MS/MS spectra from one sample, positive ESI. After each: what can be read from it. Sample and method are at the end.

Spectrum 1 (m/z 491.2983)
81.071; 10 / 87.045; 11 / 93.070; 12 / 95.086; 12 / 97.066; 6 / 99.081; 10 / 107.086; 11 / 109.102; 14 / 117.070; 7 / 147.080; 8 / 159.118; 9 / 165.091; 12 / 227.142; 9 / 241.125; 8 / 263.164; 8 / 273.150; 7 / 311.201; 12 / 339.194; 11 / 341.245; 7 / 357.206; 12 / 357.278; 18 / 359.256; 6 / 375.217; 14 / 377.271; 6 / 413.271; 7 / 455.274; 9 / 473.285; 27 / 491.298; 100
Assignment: Tentative composition C26H44NaO7+. tR 8.9 min.
Assigned peaks: 81.071 C6H9+; 87.045 C4H7O2+; 93.070 C7H9+; 95.086 C7H11+; 97.066 C6H9O+; 99.081 C6H11O+; 107.086 C8H11+; 109.102 C8H13+; 117.070 C9H9+; 147.080 C10H11O+; 159.118 C12H15+; 165.091 C10H13O2+; 227.142 C14H20NaO+; 263.164 C16H23O3+; 341.245 C21H34NaO2+; 357.206 C20H30NaO4+; 359.256 C21H36NaO3+; 377.271 C23H37O4+; 413.271 C26H37O4+ (loss of H7NaO3); 491.298 C26H44NaO7+ (precursor)

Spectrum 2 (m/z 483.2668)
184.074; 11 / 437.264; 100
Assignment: Candidate ion formulas, none certain: C19H39N4O10+, score 0.42. Losses from the precursor: CH2O2 to 437.264. tR 9.0 min.

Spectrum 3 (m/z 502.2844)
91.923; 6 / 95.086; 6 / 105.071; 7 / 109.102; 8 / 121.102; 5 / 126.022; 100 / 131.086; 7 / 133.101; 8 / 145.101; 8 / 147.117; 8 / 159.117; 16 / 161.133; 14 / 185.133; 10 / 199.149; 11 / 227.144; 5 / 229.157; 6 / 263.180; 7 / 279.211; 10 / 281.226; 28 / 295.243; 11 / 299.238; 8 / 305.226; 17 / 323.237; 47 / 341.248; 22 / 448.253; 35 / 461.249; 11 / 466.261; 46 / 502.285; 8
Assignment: Likely formula C25H43NO7S ([M+H]+, ion C25H44NO7S+). Likely class: Steroids and steroid derivatives. tR 5.0 min.
Assigned peaks: 95.086 C7H11+; 105.071 C8H9+; 109.102 C8H13+; 121.102 C9H13+; 126.022 C2H8NO3S+; 131.086 C10H11+; 133.101 C10H13+; 145.101 C11H13+; 147.117 C11H15+; 159.117 C12H15+; 161.133 C12H17+; 185.133 C14H17+; 199.149 C15H19+; 227.144 C16H19O+; 263.180 C20H23+; 295.243 C22H31+; 299.238 C21H31O+; 305.226 C23H29+; 323.237 C23H31O+; 341.248 C23H33O2+; 448.253 C25H38NO4S+ (loss of 3 H2O); 466.261 C25H40NO5S+ (loss of 2 H2O); 502.285 C25H44NO7S+ (precursor)
Possible structures for C25H43NO7S [M+H]+ (probability): CC(CC(=O)NCCS(=O)(=O)O)C1CCC2C3C(O)C(O)C4CC(O)CCC4(C)C3CCC12C (in silico): 0.12; none of these: 0.88

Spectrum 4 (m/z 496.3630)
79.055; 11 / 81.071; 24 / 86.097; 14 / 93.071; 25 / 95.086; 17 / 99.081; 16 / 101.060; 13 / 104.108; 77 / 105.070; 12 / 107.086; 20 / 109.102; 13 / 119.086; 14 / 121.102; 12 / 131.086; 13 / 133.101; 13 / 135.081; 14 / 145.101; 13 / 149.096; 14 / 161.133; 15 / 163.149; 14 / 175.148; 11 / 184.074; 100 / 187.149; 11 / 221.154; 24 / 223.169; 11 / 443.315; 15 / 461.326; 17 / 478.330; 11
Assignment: Losses from the precursor: H2O + NH3 to 461.326. Fragments with one fitting formula: 163.149 C12H19+, 161.133 C12H17+, 145.101 C11H13+, 133.101 C10H13+, 131.086 C10H11+, 121.102 C9H13+, 119.086 C9H11+, 109.102 C8H13+, 107.086 C8H11+, 105.070 C8H9+, 104.108 C5H14NO+, 101.060 C5H9O2+, 99.081 C6H11O+, 95.086 C7H11+, 93.071 C7H9+, 86.097 C5H12N+, 81.071 C6H9+, 79.055 C6H7+. Commonly read as 104.108 (choline), though other structures fit. tR 9.7 min.

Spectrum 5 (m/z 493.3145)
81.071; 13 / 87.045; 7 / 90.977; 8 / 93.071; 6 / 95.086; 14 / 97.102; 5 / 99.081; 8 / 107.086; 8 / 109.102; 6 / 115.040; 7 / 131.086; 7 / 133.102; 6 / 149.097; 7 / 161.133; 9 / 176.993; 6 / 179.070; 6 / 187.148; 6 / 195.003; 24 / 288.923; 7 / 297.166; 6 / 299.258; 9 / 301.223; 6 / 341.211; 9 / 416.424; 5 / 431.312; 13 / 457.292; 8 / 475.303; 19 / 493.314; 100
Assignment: Fragments with one fitting formula: 161.133 C12H17+, 149.097 C10H13O+, 133.102 C10H13+, 131.086 C10H11+, 115.040 C5H7O3+, 109.102 C8H13+, 107.086 C8H11+, 99.081 C6H11O+, 97.102 C7H13+, 95.086 C7H11+, 87.045 C4H7O2+, 81.071 C6H9+. tR 9.2 min.

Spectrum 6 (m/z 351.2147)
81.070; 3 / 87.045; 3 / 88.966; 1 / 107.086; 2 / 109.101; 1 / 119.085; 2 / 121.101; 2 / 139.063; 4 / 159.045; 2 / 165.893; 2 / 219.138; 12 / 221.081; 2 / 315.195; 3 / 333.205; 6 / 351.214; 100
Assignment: Losses from the precursor: H2O to 333.205, 2 H2O to 315.195. Fragments with one fitting formula: 121.101 C9H13+, 119.085 C9H11+, 109.101 C8H13+, 107.086 C8H11+, 87.045 C4H7O2+, 81.070 C6H9+. tR 6.9 min.

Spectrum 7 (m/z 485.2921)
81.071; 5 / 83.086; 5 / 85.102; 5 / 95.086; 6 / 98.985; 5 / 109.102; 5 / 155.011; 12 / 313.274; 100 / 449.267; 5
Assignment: Fragments with one fitting formula: 95.086 C7H11+, 85.102 C6H13+, 81.071 C6H9+. tR 9.6 min.

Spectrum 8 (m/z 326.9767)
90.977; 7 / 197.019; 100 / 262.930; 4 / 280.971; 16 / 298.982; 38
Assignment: Losses from the precursor: CO to 298.982, CH2O2 to 280.971. tR 3.0 min.

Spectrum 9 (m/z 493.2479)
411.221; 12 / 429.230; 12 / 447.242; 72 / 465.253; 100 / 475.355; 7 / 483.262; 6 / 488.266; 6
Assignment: Candidate ion formulas, none certain: C23H41O9S+, score 0.16. Losses from the precursor: CO to 465.253, CH2O2 to 447.242. tR 7.6 min.

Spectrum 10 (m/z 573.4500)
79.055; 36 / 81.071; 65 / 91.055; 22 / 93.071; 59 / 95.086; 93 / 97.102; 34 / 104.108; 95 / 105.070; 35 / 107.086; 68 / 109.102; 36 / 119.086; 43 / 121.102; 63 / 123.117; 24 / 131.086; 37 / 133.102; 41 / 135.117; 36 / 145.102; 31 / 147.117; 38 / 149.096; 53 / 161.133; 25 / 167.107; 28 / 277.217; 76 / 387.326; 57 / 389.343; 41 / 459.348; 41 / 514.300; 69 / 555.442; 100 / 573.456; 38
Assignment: Tentative composition C36H61O5+. tR 9.9 min.
Assigned peaks: 79.055 C6H7+; 81.071 C6H9+; 91.055 C7H7+; 93.071 C7H9+; 95.086 C7H11+; 97.102 C7H13+; 105.070 C8H9+; 107.086 C8H11+; 109.102 C8H13+; 119.086 C9H11+; 121.102 C9H13+; 123.117 C9H15+; 131.086 C10H11+; 133.102 C10H13+; 135.117 C10H15+; 145.102 C11H13+; 147.117 C11H15+; 149.096 C10H13O+; 161.133 C12H17+; 167.107 C10H15O2+; 277.217 C18H29O2+; 387.326 C26H43O2+; 389.343 C26H45O2+; 459.348 C29H47O4+; 555.442 C36H59O4+ (loss of H2O); 573.456 C36H61O5+ (precursor)

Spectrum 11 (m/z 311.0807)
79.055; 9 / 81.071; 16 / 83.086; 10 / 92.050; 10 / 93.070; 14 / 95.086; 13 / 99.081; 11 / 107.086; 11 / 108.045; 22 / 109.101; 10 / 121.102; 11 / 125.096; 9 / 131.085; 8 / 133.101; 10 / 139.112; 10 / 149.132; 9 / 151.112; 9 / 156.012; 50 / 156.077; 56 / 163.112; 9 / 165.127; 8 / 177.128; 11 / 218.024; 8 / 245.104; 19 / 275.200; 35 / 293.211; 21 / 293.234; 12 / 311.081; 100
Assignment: Tentatively Sulfadimethoxine, COc1cc(NS(=O)(=O)c2ccc(N)cc2)nc(OC)n1 (C12H14N4O4S, [M+H]+). tR 5.7 min.
Assigned peaks: 79.055 C6H7+; 81.071 C6H9+; 83.086 C6H11+; 92.050 C6H6N+; 93.070 C7H9+; 95.086 C7H11+; 99.081 C6H11O+; 107.086 C8H11+; 108.045 C6H6NO+; 109.101 C8H13+; 121.102 C9H13+; 125.096 C8H13O+; 131.085 C10H11+; 133.101 C10H13+; 139.112 C9H15O+; 151.112 C10H15O+; 156.012 C6H6NO2S+; 156.077 C6H10N3O2+; 165.127 C9H15N3+•; 218.024 C6H8N3O4S+ (loss of C6H7N); 245.104 C12H13N4O2+ (loss of H2O2S); 311.081 C12H15N4O4S+ (precursor)
Possible structures for C12H14N4O4S [M+H]+ (probability): Sulfadimethoxine, COc1cc(NS(=O)(=O)c2ccc(N)cc2)nc(OC)n1: 0.51; sulphamoprine, COc1cc(OC)nc(NS(=O)(=O)c2ccc(N)cc2)n1: 0.15; Sulfadoxine, COc1ncnc(NS(=O)(=O)c2ccc(N)cc2)c1OC: 0.08; none of these: 0.26

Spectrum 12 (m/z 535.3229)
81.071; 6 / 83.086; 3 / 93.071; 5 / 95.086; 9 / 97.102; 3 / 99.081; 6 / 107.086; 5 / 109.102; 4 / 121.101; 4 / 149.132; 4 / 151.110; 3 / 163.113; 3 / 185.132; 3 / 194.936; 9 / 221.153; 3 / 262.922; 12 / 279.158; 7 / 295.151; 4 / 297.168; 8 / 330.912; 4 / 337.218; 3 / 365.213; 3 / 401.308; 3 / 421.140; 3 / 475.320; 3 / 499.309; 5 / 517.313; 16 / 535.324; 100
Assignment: Likely formula C28H48O8 ([M+Na]+, ion C28H48NaO8+). A better scan would help confirm this. tR 9.1 min.
Assigned peaks: 81.071 C6H9+; 83.086 C6H11+; 93.071 C7H9+; 95.086 C7H11+; 97.102 C7H13+; 99.081 C6H11O+; 107.086 C8H11+; 109.102 C8H13+; 121.101 C9H13+; 149.132 C11H17+; 151.110 C8H16NaO+; 163.113 C11H15O+; 221.153 C14H21O2+; 279.158 C14H24NaO4+; 295.151 C14H24NaO5+; 297.168 C14H26NaO5+; 517.313 C28H46NaO7+ (loss of H2O); 535.324 C28H48NaO8+ (precursor)

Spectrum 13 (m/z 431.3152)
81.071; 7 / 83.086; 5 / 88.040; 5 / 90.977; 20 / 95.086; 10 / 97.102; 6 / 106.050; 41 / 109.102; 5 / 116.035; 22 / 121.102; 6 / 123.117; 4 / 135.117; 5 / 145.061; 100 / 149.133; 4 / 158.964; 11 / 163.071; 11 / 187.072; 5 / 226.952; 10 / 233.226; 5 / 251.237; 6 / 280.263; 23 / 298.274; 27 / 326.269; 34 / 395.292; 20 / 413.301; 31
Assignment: Fragments with one fitting formula: 145.061 C5H9N2O3+, 135.117 C10H15+, 121.102 C9H13+, 116.035 C4H6NO3+, 106.050 C3H8NO3+, 97.102 C7H13+, 95.086 C7H11+, 81.071 C6H9+. tR 9.5 min.

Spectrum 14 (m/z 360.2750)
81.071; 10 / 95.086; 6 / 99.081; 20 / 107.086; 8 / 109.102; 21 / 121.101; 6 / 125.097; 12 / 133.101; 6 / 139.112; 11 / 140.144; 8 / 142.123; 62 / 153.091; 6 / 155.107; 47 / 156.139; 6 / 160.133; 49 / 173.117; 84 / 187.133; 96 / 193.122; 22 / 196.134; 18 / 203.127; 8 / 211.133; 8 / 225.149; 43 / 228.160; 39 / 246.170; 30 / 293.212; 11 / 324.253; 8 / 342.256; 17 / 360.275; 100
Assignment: Likely formula C19H37NO5 ([M+H]+, ion C19H38NO5+). Likely class: Fatty Acyls. tR 6.5 min.
Assigned peaks: 81.071 C6H9+; 95.086 C7H11+; 99.081 C6H11O+; 107.086 C8H11+; 109.102 C8H13+; 121.101 C9H13+; 125.097 C8H13O+; 133.101 C10H13+; 139.112 C9H15O+; 140.144 C9H18N+; 142.123 C8H16NO+; 153.091 C9H13O2+; 155.107 C9H15O2+; 156.139 C9H18NO+; 160.133 C8H18NO2+; 173.117 C9H17O3+; 187.133 C10H19O3+; 193.122 C12H17O2+; 196.134 C11H18NO2+; 228.160 C12H22NO3+; 246.170 C12H24NO4+; 293.212 C18H29O3+ (loss of CH9NO2); 324.253 C19H34NO3+ (loss of 2 H2O); 360.275 C19H38NO5+ (precursor)

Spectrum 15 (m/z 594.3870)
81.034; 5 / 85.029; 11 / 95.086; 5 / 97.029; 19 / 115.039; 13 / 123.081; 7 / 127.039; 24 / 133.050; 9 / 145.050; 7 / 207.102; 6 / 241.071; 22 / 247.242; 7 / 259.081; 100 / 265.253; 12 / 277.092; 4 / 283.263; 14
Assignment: Fragments with one fitting formula: 127.039 C6H7O3+, 123.081 C8H11O+, 115.039 C5H7O3+, 97.029 C5H5O2+, 85.029 C4H5O2+, 81.034 C5H5O+. tR 9.5 min.

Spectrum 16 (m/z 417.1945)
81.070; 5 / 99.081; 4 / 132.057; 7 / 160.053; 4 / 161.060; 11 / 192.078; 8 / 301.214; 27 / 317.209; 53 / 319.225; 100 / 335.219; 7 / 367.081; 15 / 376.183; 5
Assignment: Tentative composition C18H34NaO7S+. tR 5.8 min.
Assigned peaks: 81.070 C6H9+; 99.081 C6H11O+; 161.060 C10H9O2+; 319.225 C18H32NaO3+ (loss of H2O4S); 335.219 C18H32NaO4+ (loss of H2O3S)
Possible structures for C18H34O7S [M+Na]+ (probability): 8-(3-octyloxiran-2-yl)-8-sulfooctaneperoxoic acid, CCCCCCCCC1OC1C(CCCCCCC(=O)OO)S(=O)(=O)O: 0.08; 9-(3-heptyloxiran-2-yl)-9-sulfononaneperoxoic acid, CCCCCCCC1OC1C(CCCCCCCC(=O)OO)S(=O)(=O)O: 0.07; 10-hydroxy-11-(3-pentyloxiran-2-yl)-9-sulfoundecanoic acid, CCCCCC1OC1CC(O)C(CCCCCCCC(=O)O)S(=O)(=O)O: 0.06; none of these: 0.79

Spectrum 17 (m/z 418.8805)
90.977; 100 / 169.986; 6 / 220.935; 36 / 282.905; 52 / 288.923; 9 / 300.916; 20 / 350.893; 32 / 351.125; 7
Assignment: Likely inorganic or metal-containing ion. tR 0.3 min.

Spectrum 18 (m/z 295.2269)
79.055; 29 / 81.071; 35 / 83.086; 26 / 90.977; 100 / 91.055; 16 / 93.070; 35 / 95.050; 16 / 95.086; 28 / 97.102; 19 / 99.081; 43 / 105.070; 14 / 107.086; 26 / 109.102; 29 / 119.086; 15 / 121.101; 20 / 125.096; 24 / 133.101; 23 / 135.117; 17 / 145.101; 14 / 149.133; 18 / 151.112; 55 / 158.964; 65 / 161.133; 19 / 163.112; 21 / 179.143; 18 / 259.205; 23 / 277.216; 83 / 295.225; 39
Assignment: The ion is C18H31O3+. tR 8.3 min.
Assigned peaks: 79.055 C6H7+; 81.071 C6H9+; 83.086 C6H11+; 91.055 C7H7+; 93.070 C7H9+; 95.050 C6H7O+; 95.086 C7H11+; 97.102 C7H13+; 99.081 C6H11O+; 105.070 C8H9+; 107.086 C8H11+; 109.102 C8H13+; 119.086 C9H11+; 121.101 C9H13+; 125.096 C8H13O+; 133.101 C10H13+; 135.117 C10H15+; 145.101 C11H13+; 149.133 C11H17+; 151.112 C10H15O+; 161.133 C12H17+; 163.112 C11H15O+; 179.143 C12H19O+; 259.205 C18H27O+ (loss of 2 H2O); 277.216 C18H29O2+ (loss of H2O); 295.225 C18H31O3+ (precursor)

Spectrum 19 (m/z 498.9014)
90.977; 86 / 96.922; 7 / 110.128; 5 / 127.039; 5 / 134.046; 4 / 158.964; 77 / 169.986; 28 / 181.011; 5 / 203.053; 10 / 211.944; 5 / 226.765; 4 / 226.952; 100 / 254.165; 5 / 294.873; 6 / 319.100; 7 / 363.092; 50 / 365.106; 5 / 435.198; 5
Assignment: Probably not a sample metabolite as such: salt cluster ion, C7H3O10F6Na6+. tR 0.4 min.

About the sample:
Organism or sample type: Mus musculus
Instrument: Q Exactive
Preparation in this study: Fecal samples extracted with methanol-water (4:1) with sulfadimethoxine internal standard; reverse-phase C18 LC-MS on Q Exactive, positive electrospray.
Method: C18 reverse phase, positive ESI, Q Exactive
Material: feces
Extract: methanol-water (4:1)
Health: healthy
Project: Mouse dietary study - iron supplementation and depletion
